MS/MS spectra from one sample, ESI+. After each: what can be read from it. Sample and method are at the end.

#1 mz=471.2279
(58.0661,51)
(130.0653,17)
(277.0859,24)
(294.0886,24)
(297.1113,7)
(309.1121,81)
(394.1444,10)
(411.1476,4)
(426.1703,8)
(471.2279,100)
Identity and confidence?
Best ion formula, uncertain: C29H31N2O4+. Energy setting: 27.5.
Peak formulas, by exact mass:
  471.2279: precursor
  426.1703: C27H24NO4+ loss of C2H7N
  394.1444: C26H20NO3+ loss of C3H11NO
  309.1121: C19H17O4+
  297.1113: C18H17O4+
  294.0886: C18H14O4+•
  277.0859: C18H13O3+
  130.0653: C9H8N+
  58.0661: C3H8N+

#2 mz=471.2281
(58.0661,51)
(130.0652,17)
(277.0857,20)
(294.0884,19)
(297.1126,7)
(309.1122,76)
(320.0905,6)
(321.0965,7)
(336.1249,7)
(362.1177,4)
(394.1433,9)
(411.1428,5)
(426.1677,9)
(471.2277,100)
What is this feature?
Best ion formula, uncertain: C29H31N2O4+. Energy setting: 27.5.
Peak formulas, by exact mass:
  471.2277: precursor
  394.1433: C26H20NO3+ loss of C3H11NO
  309.1122: C19H17O4+
  297.1126: C18H17O4+
  294.0884: C18H14O4+•
  277.0857: C18H13O3+
  130.0652: C9H8N+
  58.0661: C3H8N+

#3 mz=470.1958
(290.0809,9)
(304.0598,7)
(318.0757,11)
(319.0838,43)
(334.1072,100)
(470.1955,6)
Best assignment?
C29H28NO5+; most likely C29H27NO5 as [M+H]+. No structure assigned. Class: Benzophenanthridine alkaloids. Energy setting: 27.5.
Peak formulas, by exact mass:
  470.1955: precursor
  334.1072: C20H16NO4+
  319.0838: C19H13NO4+•
  318.0757: C19H12NO4+
  304.0598: C18H10NO4+
  290.0809: C18H12NO3+

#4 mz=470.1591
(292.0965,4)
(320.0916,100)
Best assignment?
Best ion formula, uncertain: C28H24NO6+. Energy setting: 27.5.
Peak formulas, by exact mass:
  320.0916: C19H14NO4+
  292.0965: C18H14NO3+

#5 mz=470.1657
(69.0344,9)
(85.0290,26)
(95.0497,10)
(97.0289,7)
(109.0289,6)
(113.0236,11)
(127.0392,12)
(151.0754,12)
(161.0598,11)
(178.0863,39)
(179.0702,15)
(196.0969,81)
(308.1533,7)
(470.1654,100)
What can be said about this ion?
Best ion formula, uncertain: C21H28NO11+. Energy setting: 27.5.
Peak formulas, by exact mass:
  470.1654: precursor
  196.0969: C10H14NO3+
  179.0702: C10H11O3+
  178.0863: C10H12NO2+
  161.0598: C10H9O2+
  151.0754: C9H11O2+
  127.0392: C6H7O3+
  113.0236: C5H5O3+
  109.0289: C6H5O2+
  97.0289: C5H5O2+
  95.0497: C6H7O+
  85.0290: C4H5O2+
  69.0344: C4H5O+

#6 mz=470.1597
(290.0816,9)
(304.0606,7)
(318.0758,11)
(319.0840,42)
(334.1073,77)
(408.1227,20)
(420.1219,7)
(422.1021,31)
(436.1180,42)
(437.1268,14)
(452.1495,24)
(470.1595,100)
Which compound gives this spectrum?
Best ion formula, uncertain: C28H24NO6+. Energy setting: 27.5.
Peak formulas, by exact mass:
  470.1595: precursor
  452.1495: C28H22NO5+ loss of H2O
  437.1268: C27H19NO5+•
  436.1180: C27H18NO5+ loss of CH6O
  422.1021: C26H16NO5+ loss of C2H8O
  420.1219: C27H18NO4+ loss of CH6O2
  408.1227: C26H18NO4+ loss of C2H6O2
  334.1073: C20H16NO4+
  319.0840: C19H13NO4+•
  318.0758: C19H12NO4+
  304.0606: C18H10NO4+
  290.0816: C18H12NO3+

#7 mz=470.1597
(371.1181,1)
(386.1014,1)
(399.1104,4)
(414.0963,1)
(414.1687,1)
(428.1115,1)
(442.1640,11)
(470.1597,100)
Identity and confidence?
Losses from the precursor: CO to 442.1640, C4H8 to 414.0963. Tentative formulas, best first: C28H24NO6+ (score 0.80, explains 93%). If C28H24NO6+: fragment formulas: 442.1640 C27H24NO5+, 428.1115 C25H18NO6+, 414.1687 C26H24NO4+, 414.0963 C24H16NO6+, 386.1014 C23H16NO5+. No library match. Energy setting: 27.5.

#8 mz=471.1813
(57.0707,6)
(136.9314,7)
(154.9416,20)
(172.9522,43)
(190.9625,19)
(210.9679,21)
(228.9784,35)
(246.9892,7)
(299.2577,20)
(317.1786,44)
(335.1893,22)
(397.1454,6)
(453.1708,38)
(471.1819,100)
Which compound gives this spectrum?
Probably not a sample metabolite as such: iron adduct ion, FeC17H39N2O7S+. Energy setting: 27.5.

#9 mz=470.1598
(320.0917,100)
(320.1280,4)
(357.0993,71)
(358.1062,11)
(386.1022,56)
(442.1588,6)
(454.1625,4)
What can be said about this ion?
Best ion formula, uncertain: C28H24NO6+. Energy setting: 27.5.
Peak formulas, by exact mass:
  386.1022: C23H16NO5+ loss of C5H8O
  358.1062: C22H16NO4+
  357.0993: C22H15NO4+•
  320.1280: C20H18NO3+
  320.0917: C19H14NO4+

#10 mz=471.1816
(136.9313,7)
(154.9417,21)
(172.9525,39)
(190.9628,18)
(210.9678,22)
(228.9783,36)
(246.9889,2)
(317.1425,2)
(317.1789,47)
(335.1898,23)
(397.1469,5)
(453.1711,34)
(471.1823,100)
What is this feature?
Probably not a sample metabolite as such: iron adduct ion, FeC17H39N2O7S+. Energy setting: 27.5.

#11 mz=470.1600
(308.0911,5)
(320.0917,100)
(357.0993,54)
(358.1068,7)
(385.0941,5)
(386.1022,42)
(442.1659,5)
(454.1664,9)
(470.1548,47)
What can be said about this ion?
Best ion formula, uncertain: C28H24NO6+. Energy setting: 27.5.
Peak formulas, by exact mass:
  470.1548: precursor
  442.1659: C27H24NO5+ loss of CO
  386.1022: C23H16NO5+ loss of C5H8O
  358.1068: C22H16NO4+
  357.0993: C22H15NO4+•
  320.0917: C19H14NO4+
  308.0911: C18H14NO4+

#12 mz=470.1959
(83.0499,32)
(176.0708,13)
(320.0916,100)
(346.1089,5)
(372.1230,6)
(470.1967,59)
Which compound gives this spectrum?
Best ion formula, uncertain: C29H28NO5+. Class: Benzopyrans. Energy setting: 27.5.
Ranked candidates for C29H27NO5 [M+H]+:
  0.07 CCCCOc1ccc(C2c3c(oc4ccc(C)cc4c3=O)C(=O)N2c2ccc(OC)cc2)cc1
  0.04 CCCCOc1ccc(C2c3c(oc4ccc(C)cc4c3=O)C(=O)N2c2cccc(OC)c2)cc1
  0.89 none of these
Peak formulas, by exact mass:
  470.1967: precursor
  372.1230: C23H18NO4+ loss of C6H10O
  346.1089: C21H16NO4+
  320.0916: C19H14NO4+
  176.0708: C10H10NO2+
  83.0499: C5H7O+

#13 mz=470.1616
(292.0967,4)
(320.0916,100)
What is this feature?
Best ion formula, uncertain: C28H24NO6+. Energy setting: 27.5.
Peak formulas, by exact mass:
  320.0916: C19H14NO4+
  292.0967: C18H14NO3+

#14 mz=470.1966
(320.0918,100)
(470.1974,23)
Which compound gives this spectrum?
Best ion formula, uncertain: C29H28NO5+. Class: Benzopyrans. Energy setting: 27.5.
Ranked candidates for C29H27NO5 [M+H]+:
  0.07 CCCCOc1ccc(C2c3c(oc4ccc(C)cc4c3=O)C(=O)N2c2ccc(OC)cc2)cc1
  0.04 CCCCOc1ccc(C2c3c(oc4ccc(C)cc4c3=O)C(=O)N2c2cccc(OC)c2)cc1
  0.89 none of these
Peak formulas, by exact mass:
  470.1974: precursor
  320.0918: C19H14NO4+

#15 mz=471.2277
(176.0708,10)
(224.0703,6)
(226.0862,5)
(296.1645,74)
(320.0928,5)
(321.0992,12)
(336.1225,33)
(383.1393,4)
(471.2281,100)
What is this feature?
C29H31N2O4+; most likely C29H30N2O4 as [M+H]+. No structure assigned. Energy setting: 27.5.
Peak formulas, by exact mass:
  471.2281: precursor
  383.1393: C24H19N2O3+ loss of C5H12O
  336.1225: C20H18NO4+
  321.0992: C19H15NO4+•
  320.0928: C19H14NO4+
  296.1645: C19H22NO2+
  226.0862: C14H12NO2+
  224.0703: C14H10NO2+
  176.0708: C10H10NO2+

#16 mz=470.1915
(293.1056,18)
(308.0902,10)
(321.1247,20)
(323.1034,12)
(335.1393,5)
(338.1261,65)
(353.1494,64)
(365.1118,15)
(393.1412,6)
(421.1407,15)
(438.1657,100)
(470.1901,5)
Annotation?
C24H28N3O7+; most likely C24H27N3O7 as [M+H]+. No structure assigned. Energy setting: 27.5.
Peak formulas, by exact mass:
  470.1901: precursor
  438.1657: C23H24N3O6+ loss of CH4O
  421.1407: C23H21N2O6+ loss of CH7NO
  353.1494: C20H21N2O4+
  338.1261: C19H18N2O4+•
  335.1393: C20H19N2O3+
  323.1034: C18H15N2O4+
  321.1247: C19H17N2O3+
  308.0902: C15H16O7+•
  293.1056: C18H15NO3+•

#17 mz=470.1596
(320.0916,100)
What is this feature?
Best ion formula, uncertain: C28H24NO6+. Energy setting: 27.5.
Peak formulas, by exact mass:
  320.0916: C19H14NO4+

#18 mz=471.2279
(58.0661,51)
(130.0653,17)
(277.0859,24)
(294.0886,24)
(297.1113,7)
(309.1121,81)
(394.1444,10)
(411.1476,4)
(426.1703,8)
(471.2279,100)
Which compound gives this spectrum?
Best ion formula, uncertain: C29H31N2O4+. Energy setting: 27.5.
Peak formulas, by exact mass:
  471.2279: precursor
  426.1703: C27H24NO4+ loss of C2H7N
  394.1444: C26H20NO3+ loss of C3H11NO
  309.1121: C19H17O4+
  297.1113: C18H17O4+
  294.0886: C18H14O4+•
  277.0859: C18H13O3+
  130.0653: C9H8N+
  58.0661: C3H8N+

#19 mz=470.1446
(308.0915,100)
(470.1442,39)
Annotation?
Best ion formula, uncertain: C24H24NO9+. Energy setting: 27.5.
Peak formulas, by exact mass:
  470.1442: precursor
  308.0915: C18H14NO4+

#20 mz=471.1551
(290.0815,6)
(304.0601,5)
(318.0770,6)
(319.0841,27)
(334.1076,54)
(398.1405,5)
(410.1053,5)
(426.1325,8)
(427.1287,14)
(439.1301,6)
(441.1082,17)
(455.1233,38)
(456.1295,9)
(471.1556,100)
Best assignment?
[M]+ of C27H23N2O6; a weak lead is COc1ccc2c(Cc3ccc([N+](=O)[O-])cc3)c3[n+](cc2c1OC)CCc1cc2c(cc1-3)OCO2 or something close to it. Energy setting: 27.5.
Ranked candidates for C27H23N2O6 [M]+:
  0.17 COc1ccc2c(Cc3ccc([N+](=O)[O-])cc3)c3[n+](cc2c1OC)CCc1cc2c(cc1-3)OCO2
  0.83 none of these
Peak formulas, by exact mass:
  471.1556: precursor
  455.1233: C26H19N2O6+ loss of CH4
  441.1082: C25H17N2O6+ loss of C2H6
  439.1301: C26H19N2O5+ loss of CH4O
  427.1287: C25H19N2O5+ loss of C2H4O
  426.1325: C26H20NO5+ loss of CH3NO
  398.1405: C25H20NO4+ loss of C2H3NO2
  334.1076: C20H16NO4+
  319.0841: C19H13NO4+•
  318.0770: C19H12NO4+
  304.0601: C18H10NO4+
  290.0815: C18H12NO3+

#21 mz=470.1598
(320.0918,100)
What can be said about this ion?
Best ion formula, uncertain: C28H24NO6+. Energy setting: 27.5.
Peak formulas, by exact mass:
  320.0918: C19H14NO4+

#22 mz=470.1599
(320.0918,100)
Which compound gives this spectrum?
Best ion formula, uncertain: C28H24NO6+. Energy setting: 27.5.
Peak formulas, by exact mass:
  320.0918: C19H14NO4+

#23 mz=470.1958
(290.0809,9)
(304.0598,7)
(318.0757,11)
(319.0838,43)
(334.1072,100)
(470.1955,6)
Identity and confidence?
C29H28NO5+; most likely C29H27NO5 as [M+H]+. No structure assigned. Class: Benzophenanthridine alkaloids. Energy setting: 27.5.
Peak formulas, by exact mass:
  470.1955: precursor
  334.1072: C20H16NO4+
  319.0838: C19H13NO4+•
  318.0757: C19H12NO4+
  304.0598: C18H10NO4+
  290.0809: C18H12NO3+

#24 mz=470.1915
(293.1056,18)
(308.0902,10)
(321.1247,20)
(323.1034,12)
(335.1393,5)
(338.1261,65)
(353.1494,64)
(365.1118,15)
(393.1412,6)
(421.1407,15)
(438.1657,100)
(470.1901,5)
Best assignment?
C24H28N3O7+; most likely C24H27N3O7 as [M+H]+. No structure assigned. Energy setting: 27.5.
Peak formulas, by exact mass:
  470.1901: precursor
  438.1657: C23H24N3O6+ loss of CH4O
  421.1407: C23H21N2O6+ loss of CH7NO
  353.1494: C20H21N2O4+
  338.1261: C19H18N2O4+•
  335.1393: C20H19N2O3+
  323.1034: C18H15N2O4+
  321.1247: C19H17N2O3+
  308.0902: C15H16O7+•
  293.1056: C18H15NO3+•

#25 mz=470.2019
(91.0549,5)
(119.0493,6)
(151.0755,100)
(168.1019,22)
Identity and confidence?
Best ion formula, uncertain: C22H32NO10+. Energy setting: 27.5.
Peak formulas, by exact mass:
  168.1019: C9H14NO2+
  151.0755: C9H11O2+
  119.0493: C8H7O+
  91.0549: C7H7+

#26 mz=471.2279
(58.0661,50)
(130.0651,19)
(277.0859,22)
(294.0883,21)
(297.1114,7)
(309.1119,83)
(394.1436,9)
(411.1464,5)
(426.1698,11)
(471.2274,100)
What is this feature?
Best ion formula, uncertain: C29H31N2O4+. Energy setting: 27.5.
Peak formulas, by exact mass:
  471.2274: precursor
  426.1698: C27H24NO4+ loss of C2H7N
  394.1436: C26H20NO3+ loss of C3H11NO
  309.1119: C19H17O4+
  297.1114: C18H17O4+
  294.0883: C18H14O4+•
  277.0859: C18H13O3+
  130.0651: C9H8N+
  58.0661: C3H8N+

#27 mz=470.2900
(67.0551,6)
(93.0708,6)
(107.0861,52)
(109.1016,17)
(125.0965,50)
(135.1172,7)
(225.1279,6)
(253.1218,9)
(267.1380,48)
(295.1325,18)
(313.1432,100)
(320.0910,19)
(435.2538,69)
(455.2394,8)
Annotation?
C28H40NO5+; most likely C28H36O5 as [M+NH4]+. No structure assigned. Energy setting: 27.5.
Ranked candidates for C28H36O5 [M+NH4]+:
  0.18 CCCc1c(O)cc(C=Cc2cc3c(c(OC)c2)OC2(C)CCC(O)C(C)(C)C2C3)cc1O
  0.06 C=CC1(C)CC(O)C2(C)C(C)CCC3(CC(=Cc4cccc(C(=O)O)c4)C(=O)C32)C(C)C1O
  0.04 CC1C(O)C2(OC1(C)C)OC13CCC(C2C)C1(C)C=CC1=C3C=CC(=O)C1(C)CC1CC1=O
  0.72 none of these
Peak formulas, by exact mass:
  435.2538: C28H35O4+ loss of H2O + NH3
  313.1432: C19H21O4+
  295.1325: C19H19O3+
  267.1380: C18H19O2+
  253.1218: C17H17O2+
  225.1279: C16H17O+
  135.1172: C10H15+
  125.0965: C8H13O+
  109.1016: C8H13+
  107.0861: C8H11+
  93.0708: C7H9+
  67.0551: C5H7+

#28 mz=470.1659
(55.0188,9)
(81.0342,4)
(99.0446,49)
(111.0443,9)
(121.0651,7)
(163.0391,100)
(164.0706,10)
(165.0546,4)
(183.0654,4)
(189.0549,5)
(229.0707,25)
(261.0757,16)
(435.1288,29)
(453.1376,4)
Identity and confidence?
C21H28NO11+; most likely C21H24O11 as [M+NH4]+. No structure assigned. Energy setting: 27.5.
Peak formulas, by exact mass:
  453.1376: C21H25O11+ loss of NH3
  435.1288: C21H23O10+ loss of H2O + NH3
  261.0757: C14H13O5+
  229.0707: C10H13O6+
  189.0549: C11H9O3+
  183.0654: C9H11O4+
  165.0546: C9H9O3+
  164.0706: C9H10NO2+
  163.0391: C9H7O3+
  121.0651: C8H9O+
  111.0443: C6H7O2+
  99.0446: C5H7O2+
  81.0342: C5H5O+
  55.0188: C3H3O+

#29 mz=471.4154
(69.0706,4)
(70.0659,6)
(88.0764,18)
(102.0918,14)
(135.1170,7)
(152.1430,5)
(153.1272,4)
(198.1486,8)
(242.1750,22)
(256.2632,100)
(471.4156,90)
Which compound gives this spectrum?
Best ion formula, uncertain: C27H55N2O4+. Energy setting: 27.5.
Peak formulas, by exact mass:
  471.4156: precursor
  256.2632: C16H34NO+
  242.1750: C13H24NO3+
  198.1486: C11H20NO2+
  153.1272: C10H17O+
  152.1430: C10H18N+
  135.1170: C10H15+
  102.0918: C5H12NO+
  88.0764: C4H10NO+
  70.0659: C4H8N+
  69.0706: C5H9+

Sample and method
Organism listed for the study: Coptis chinensis
Mass spectrometer: Q Exactive
Title: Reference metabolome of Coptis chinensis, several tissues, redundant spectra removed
